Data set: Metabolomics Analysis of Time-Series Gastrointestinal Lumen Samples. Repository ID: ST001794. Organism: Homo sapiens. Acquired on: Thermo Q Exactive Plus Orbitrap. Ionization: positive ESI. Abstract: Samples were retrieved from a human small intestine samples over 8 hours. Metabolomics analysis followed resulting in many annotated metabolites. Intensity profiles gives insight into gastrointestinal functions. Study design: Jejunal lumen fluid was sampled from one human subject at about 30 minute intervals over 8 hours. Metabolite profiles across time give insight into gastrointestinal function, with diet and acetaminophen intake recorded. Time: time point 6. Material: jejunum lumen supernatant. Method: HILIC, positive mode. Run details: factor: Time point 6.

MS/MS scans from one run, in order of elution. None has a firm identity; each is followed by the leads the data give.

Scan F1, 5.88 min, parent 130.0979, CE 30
70.065[1.00] = C4H8N+; 71.049[0.12] = C4H7O+; 78.046[0.06]; 112.087[0.21] = C5H10N3+; 130.098[0.08] = precursor
Call: Ion C5H12N3O+, likely [M+H]+ of C5H11N3O; structure open.
Candidates for C5H11N3O [M+H]+, with the chance of each: 0.24 4-guanidinobutanal, N=C(N)NCCCC=O; 0.15 2-hydroxypyrrolidine-1-carboximidamide, N=C(N)N1CCCC1O; 0.61 something else

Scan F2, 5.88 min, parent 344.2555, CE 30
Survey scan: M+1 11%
72.081[0.24] = C4H10N+; 86.097[1.00] = C5H12N+; 100.112[0.57] = C6H14N+; 169.870[0.02]; 185.165[0.25] = C10H21N2O+; 199.181[0.43] = C11H23N2O+; 202.219[0.02]; 213.160[0.16] = C11H21N2O2+; 227.176[0.25] = C12H23N2O2+; 231.171[0.07] = C11H23N2O3+; 245.187[0.03]; 344.256[0.03] = precursor
Call: [M+H]+ of C17H33N3O4; a weak lead is Val-Leu-Ile, CCC(C)C(NC(=O)C(CC(C)C)NC(=O)C(N)C(C)C)C(=O)O or something close to it. Class: Polypeptides.

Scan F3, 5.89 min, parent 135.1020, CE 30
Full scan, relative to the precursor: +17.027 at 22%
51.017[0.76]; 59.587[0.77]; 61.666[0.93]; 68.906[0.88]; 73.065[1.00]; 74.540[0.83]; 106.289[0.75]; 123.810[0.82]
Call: Ion C6H15O3+, likely [M+H]+ of C6H14O3; structure open. Some main peaks are unassigned, so the spectrum may be mixed.

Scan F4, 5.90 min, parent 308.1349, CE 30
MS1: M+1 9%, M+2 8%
62.456[0.12]; 105.724[0.11]; 154.058[0.11]; 245.067[1.00] = C10H13O7+; 263.076[0.57]
Call: Best ion formula, uncertain: C12H22NO8+.

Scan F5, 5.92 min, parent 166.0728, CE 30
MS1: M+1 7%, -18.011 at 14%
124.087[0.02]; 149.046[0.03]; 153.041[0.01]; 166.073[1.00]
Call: Reads as siloxane background ion.

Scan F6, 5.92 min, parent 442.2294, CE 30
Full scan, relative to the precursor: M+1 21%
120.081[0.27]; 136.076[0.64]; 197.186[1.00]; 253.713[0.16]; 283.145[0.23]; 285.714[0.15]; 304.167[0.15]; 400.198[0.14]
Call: Best ion formula, uncertain: C19H38NO8S+. The selected precursor is its M+2 isotope peak.

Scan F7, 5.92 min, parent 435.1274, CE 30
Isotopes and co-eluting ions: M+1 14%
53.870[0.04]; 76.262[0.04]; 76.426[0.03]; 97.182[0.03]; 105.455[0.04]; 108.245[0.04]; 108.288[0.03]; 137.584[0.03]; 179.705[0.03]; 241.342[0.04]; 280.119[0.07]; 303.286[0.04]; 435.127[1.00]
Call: The ion is C16H28KO11+. Another ion of the same compound would help confirm this.

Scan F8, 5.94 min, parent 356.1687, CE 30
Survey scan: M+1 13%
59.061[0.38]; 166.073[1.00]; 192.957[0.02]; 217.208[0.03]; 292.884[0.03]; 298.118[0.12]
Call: Fragments with one fitting formula: 166.073 C6H8N5O+, 59.061 C2H7N2+. Candidate ion formulas, none certain: C13H22N7O5+ 0.30.
